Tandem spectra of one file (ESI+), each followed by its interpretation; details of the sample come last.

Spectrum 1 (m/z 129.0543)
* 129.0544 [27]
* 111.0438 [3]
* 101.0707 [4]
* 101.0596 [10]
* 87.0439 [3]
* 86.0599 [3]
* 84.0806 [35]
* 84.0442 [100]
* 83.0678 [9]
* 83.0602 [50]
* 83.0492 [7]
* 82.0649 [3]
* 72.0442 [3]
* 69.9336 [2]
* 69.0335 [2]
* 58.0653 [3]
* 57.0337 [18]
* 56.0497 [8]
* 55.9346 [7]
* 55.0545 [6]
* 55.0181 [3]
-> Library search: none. No formula scored well. Small ions: 101.0596 C5H9O2+, 84.0442 C4H6NO+, 83.0602 C4H7N2+, 83.0492 C5H7O+, 57.0337 C3H5O+, 56.0497 C3H6N+, 55.0545 C4H7+. Possible markers: 84.0442 (glutamate or glutamine fragment). Retention time: 6.6 min.

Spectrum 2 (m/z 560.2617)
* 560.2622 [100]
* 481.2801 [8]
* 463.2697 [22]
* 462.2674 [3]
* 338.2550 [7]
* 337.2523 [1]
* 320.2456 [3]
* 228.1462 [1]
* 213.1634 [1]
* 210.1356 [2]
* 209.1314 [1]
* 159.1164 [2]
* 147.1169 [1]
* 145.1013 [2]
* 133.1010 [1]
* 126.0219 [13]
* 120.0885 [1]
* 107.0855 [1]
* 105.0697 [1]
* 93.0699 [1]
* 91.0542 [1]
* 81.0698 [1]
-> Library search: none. No formula scored well. Small ions: 159.1164 C12H15+, 147.1169 C11H15+, 145.1013 C11H13+, 107.0855 C8H11+, 105.0697 C8H9+, 93.0699 C7H9+, 81.0698 C6H9+. Retention time: 5.7 min.

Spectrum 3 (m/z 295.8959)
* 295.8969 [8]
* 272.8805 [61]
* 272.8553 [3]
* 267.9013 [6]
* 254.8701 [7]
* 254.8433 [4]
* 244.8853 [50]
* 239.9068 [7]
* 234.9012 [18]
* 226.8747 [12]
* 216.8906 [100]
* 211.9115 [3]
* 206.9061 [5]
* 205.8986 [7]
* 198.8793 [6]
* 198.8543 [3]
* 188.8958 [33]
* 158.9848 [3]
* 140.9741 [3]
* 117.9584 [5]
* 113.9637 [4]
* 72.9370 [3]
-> Likely inorganic or metal-containing ion. Retention time: 6.4 min.

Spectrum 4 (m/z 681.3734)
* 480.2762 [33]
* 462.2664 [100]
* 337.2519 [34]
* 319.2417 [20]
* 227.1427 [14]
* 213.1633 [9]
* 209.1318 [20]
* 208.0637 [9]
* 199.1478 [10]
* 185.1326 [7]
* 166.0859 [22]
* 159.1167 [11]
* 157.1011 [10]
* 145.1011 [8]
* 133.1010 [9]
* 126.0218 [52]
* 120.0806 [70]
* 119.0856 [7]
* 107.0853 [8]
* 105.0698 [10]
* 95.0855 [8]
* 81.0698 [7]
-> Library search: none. No formula scored well. Small ions: 159.1167 C12H15+, 157.1011 C12H13+, 145.1011 C11H13+, 133.1010 C10H13+, 120.0806 C8H10N+, 119.0856 C9H11+, 107.0853 C8H11+, 105.0698 C8H9+, 95.0855 C7H11+, 81.0698 C6H9+. Possible markers: 120.0806 (phenylalanine immonium). Retention time: 5.8 min.

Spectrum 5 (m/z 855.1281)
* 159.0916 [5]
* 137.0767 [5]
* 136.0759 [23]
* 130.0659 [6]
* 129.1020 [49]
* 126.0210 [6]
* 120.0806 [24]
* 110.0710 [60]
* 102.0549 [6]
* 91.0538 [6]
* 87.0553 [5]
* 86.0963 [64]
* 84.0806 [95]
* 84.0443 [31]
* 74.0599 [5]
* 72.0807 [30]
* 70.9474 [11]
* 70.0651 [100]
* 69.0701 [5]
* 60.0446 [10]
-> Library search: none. No formula scored well. Small ions: 136.0759 C8H10NO+, 129.1020 C6H13N2O+, 120.0806 C8H10N+, 110.0710 C5H8N3+, 102.0549 C4H8NO2+, 91.0538 C7H7+, 87.0553 C3H7N2O+, 86.0963 C5H12N+, 84.0806 C5H10N+, 84.0443 C4H6NO+, 74.0599 C3H8NO+, 72.0807 C4H10N+, 70.0651 C4H8N+, 60.0446 C2H6NO+. Possible markers: 136.0759 (tyrosine immonium), 120.0806 (phenylalanine immonium), 110.0710 (histidine immonium). Retention time: 6.1 min.

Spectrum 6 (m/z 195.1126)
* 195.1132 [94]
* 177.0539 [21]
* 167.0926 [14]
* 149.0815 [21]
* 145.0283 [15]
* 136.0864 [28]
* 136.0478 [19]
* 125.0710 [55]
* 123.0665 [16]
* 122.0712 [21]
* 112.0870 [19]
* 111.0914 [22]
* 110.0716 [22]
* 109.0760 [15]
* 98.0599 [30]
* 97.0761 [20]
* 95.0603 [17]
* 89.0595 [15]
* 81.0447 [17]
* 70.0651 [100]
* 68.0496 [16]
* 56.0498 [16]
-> Best ion formula, uncertain: C10H15N2O2+. Retention time: 4.5 min.
Peak formulas, by exact mass: 195.1132 precursor | 125.0710 C6H9N2O+ (C4H6O lost) | 111.0914 C6H11N2+ (C4H4O2 lost) | 109.0760 C6H9N2+ (C4H6O2 lost) | 98.0599 C5H8NO+ (C5H7NO lost) | 97.0761 C5H9N2+ (C5H6O2 lost) | 95.0603 C5H7N2+ (C5H8O2 lost) | 81.0447 C4H5N2+ (C6H10O2 lost) | 70.0651 C4H8N+ (C6H7NO2 lost) | 68.0496 C4H6N+ (C6H9NO2 lost) | 56.0498 C3H6N+ (C7H9NO2 lost)
Possible structures for C10H14N2O2 [M+H]+ (probability): 0.32 O=C1C2CCCN2C(=O)C2CCCN12 | 0.04 C=CCC1NC(=O)C2CCCN2C1=O | 0.04 3,6-bis(prop-2-enyl)piperazine-2,5-dione, C=CCC1NC(=O)C(CC=C)NC1=O | 0.60 none of these

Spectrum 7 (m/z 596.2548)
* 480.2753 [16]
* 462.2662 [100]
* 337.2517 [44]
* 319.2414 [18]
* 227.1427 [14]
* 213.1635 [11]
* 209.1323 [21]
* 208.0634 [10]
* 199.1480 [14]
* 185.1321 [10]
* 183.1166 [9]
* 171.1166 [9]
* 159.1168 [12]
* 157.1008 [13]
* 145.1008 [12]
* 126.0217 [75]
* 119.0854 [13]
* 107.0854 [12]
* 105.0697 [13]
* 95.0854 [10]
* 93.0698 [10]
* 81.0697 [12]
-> Best ion formula, uncertain: C26H46NO10S2+. Class: Steroids and steroid derivatives. Retention time: 6.1 min.
Peak formulas, by exact mass: 337.2517 C24H33O+ | 319.2414 C24H31+ | 227.1427 C16H19O+ | 213.1635 C16H21+ | 209.1323 C16H17+ | 208.0634 C7H14NO4S+ | 199.1480 C15H19+ | 185.1321 C14H17+ | 183.1166 C14H15+ | 171.1166 C13H15+ | 159.1168 C12H15+ | 157.1008 C12H13+ | 145.1008 C11H13+ | 126.0217 C2H8NO3S+ | 119.0854 C9H11+ | 107.0854 C8H11+ | 105.0697 C8H9+ | 95.0854 C7H11+ | 93.0698 C7H9+ | 81.0697 C6H9+

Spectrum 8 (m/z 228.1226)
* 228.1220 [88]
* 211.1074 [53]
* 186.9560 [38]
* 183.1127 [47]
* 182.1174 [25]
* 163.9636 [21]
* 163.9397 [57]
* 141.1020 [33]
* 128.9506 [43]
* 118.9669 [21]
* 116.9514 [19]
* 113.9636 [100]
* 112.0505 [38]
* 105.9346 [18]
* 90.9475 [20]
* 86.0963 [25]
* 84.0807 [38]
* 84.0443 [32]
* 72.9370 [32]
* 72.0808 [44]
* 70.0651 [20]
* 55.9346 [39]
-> Best ion formula, uncertain: C11H18NO4+. The call may need more than this one scan. Some main peaks are unassigned, so the spectrum may be mixed. Retention time: 6.2 min.

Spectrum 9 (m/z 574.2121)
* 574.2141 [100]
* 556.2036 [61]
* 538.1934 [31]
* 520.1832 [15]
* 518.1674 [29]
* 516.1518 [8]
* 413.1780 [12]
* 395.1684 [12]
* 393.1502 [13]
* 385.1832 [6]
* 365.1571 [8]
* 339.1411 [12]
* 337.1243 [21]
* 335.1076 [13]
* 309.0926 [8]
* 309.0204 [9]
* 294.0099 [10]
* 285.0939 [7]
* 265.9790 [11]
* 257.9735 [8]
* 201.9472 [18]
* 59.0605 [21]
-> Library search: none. No formula scored well. Small ions: 59.0605 C2H7N2+. Retention time: 5.8 min.

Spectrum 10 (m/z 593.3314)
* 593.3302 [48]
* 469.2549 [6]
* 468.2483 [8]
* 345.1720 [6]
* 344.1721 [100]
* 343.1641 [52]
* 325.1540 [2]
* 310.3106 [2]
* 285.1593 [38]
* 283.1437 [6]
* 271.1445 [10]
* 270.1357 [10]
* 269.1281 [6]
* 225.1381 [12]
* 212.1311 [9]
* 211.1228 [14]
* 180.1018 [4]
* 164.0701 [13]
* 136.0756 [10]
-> C33H45N4O6+; most likely C33H44N4O6 as [M+H]+. No structure assigned. Class: Tetrapyrroles and derivatives. Retention time: 5.5 min.
Peak formulas, by exact mass: 593.3302 precursor | 468.2483 C26H34N3O5+ (C7H11NO lost) | 344.1721 C19H24N2O4+• | 343.1641 C19H23N2O4+ | 285.1593 C17H21N2O2+ | 283.1437 C17H19N2O2+ | 271.1445 C16H19N2O2+ | 270.1357 C16H18N2O2+• | 269.1281 C16H17N2O2+ | 225.1381 C15H17N2+ | 211.1228 C14H15N2+ | 180.1018 C10H14NO2+ | 164.0701 C9H10NO2+ | 136.0756 C8H10NO+
Possible structures for C33H44N4O6 [M+H]+ (probability): 0.17 CCC1=C(C)C(CC2=NC(=Cc3[nH]c(CC4NC(=O)C(C)C4CC)c(C)c3CCC(=O)O)C(CCC(=O)O)=C2C)NC1=O (in silico) | 0.83 none of these

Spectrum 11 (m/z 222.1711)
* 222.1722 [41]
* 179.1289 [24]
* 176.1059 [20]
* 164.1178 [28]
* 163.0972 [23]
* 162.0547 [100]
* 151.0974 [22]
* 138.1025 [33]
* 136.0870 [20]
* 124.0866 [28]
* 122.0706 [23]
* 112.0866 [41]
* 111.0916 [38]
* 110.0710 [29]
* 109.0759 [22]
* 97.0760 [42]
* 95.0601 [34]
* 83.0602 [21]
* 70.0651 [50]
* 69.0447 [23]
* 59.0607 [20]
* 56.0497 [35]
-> C11H20N5+; most likely C11H19N5 as [M+H]+. No structure assigned. Retention time: 5.3 min.
Peak formulas, by exact mass: 222.1722 precursor | 179.1289 C9H15N4+ (C2H5N lost) | 176.1059 C9H12N4+• | 164.1178 C9H14N3+ (C2H6N2 lost) | 163.0972 C8H11N4+ (C3H9N lost) | 151.0974 C7H11N4+ (C4H9N lost) | 138.1025 C7H12N3+ (C4H8N2 lost) | 136.0870 C7H10N3+ (C4H10N2 lost) | 124.0866 C6H10N3+ (C5H10N2 lost) | 122.0706 C6H8N3+ (C5H12N2 lost) | 112.0866 C5H10N3+ (C6H10N2 lost) | 111.0916 C6H11N2+ (C5H9N3 lost) | 110.0710 C5H8N3+ (C6H12N2 lost) | 109.0759 C6H9N2+ (C5H11N3 lost) | 97.0760 C5H9N2+ (C6H11N3 lost) | 95.0601 C5H7N2+ (C6H13N3 lost) | 83.0602 C4H7N2+ (C7H13N3 lost) | 70.0651 C4H8N+ (C7H12N4 lost) | 69.0447 C3H5N2+ (C8H15N3 lost) | 59.0607 C2H7N2+ (C9H13N3 lost) | 56.0497 C3H6N+ (C8H14N4 lost)

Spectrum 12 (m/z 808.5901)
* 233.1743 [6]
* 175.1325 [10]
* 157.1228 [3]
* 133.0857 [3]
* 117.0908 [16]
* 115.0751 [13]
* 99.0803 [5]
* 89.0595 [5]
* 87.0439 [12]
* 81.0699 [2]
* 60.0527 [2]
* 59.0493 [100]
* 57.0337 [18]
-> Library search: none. No formula scored well. Small ions: 117.0908 C6H13O2+, 115.0751 C6H11O2+, 89.0595 C4H9O2+, 87.0439 C4H7O2+, 59.0493 C3H7O+, 57.0337 C3H5O+. Retention time: 4.6 min.

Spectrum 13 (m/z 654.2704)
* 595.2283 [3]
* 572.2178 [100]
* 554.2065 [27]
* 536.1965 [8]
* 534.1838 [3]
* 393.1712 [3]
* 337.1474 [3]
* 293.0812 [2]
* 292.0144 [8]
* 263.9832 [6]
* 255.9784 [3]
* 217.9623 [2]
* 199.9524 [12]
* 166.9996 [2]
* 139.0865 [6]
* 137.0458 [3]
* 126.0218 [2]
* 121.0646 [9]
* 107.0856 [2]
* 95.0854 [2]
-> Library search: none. No formula scored well. Small ions: 139.0865 C7H11N2O+, 121.0646 C8H9O+. Retention time: 5.7 min.

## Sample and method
Sample origin: Mus musculus
MS platform: Q Exactive
Study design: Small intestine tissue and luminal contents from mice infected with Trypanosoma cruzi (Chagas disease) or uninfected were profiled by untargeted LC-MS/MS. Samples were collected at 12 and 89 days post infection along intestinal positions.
This injection: material: small intestine contents; time: 89 days post infection; treatment: uninfected control; method: C8 reverse phase, positive mode, Q Exactive ddMS2
Study: Mice GIMap Small-Intestine Positive
Accession: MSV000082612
